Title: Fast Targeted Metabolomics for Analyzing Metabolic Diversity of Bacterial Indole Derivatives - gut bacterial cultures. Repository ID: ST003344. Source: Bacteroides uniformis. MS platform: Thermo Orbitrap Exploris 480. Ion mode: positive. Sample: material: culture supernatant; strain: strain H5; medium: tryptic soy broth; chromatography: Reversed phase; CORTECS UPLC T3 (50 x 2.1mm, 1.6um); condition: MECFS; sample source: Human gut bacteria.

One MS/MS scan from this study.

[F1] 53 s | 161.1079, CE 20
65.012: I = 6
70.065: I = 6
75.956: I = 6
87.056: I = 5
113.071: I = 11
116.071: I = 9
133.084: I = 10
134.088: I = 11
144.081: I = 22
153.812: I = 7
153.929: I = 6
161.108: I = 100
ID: Ion C10H13N2+, likely [M+H]+ of C10H12N2; structure open.
